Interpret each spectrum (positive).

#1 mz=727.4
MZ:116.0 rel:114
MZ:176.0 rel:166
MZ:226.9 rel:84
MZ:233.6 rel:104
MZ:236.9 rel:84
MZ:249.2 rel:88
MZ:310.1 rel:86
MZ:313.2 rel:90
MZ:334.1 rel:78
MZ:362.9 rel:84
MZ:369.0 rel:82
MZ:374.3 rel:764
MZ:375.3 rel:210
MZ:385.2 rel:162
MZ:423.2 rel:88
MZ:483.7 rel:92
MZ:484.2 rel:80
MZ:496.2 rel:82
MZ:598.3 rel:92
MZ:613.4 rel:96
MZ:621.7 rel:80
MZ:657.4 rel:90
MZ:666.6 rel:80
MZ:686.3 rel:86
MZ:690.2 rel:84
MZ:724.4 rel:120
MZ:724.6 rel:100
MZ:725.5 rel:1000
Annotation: Tentative composition C40H64NaO10+. A better scan would help confirm this. It comes off at 4.9 min.

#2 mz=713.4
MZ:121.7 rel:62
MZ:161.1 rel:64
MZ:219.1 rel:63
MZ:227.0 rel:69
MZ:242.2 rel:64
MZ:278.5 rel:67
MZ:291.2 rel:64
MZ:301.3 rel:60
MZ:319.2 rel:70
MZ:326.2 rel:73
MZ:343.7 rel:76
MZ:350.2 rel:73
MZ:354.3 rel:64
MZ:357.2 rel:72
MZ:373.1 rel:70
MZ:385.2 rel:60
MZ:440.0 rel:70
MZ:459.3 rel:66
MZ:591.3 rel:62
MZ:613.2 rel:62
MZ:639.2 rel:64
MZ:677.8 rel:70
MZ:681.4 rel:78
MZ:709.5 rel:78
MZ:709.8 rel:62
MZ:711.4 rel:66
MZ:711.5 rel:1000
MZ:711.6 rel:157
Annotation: The ion is C37H62KN4O7+. This ion alone may not settle the call. It comes off at 4.8 min.

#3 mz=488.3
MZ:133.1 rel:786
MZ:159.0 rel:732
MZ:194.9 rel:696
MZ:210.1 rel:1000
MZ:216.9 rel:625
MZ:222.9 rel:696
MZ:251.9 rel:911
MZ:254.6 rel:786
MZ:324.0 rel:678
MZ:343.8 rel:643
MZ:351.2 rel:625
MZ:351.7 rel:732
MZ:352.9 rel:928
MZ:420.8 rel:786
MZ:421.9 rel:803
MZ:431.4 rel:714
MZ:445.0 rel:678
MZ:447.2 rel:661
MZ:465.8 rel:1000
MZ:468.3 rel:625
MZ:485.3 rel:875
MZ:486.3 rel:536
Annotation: Tentative composition C25H46NO8+. This ion alone may not settle the call. It comes off at 7.1 min.

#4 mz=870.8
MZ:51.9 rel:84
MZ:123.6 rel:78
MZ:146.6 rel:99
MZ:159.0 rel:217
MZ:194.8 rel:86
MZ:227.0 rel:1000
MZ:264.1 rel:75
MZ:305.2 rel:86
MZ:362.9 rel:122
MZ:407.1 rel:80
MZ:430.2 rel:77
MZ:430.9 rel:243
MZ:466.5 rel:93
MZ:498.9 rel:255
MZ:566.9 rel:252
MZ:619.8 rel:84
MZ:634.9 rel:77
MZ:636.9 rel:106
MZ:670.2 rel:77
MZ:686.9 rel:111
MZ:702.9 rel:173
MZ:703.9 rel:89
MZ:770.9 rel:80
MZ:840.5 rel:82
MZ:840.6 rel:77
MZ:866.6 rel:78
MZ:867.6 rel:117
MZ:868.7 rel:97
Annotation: Tentative composition C55H100NO6+. A better scan would help confirm this. It comes off at 10.1 min.

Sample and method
Species: Cyanobacteria
MS platform: maXis
Study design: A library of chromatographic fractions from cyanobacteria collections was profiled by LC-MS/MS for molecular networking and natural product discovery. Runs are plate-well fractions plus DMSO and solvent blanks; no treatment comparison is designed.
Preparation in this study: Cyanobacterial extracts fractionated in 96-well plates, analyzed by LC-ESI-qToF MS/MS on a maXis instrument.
Sample: method: LC-ESI-qToF MS/MS, maXis
Title: Cyanobacteria
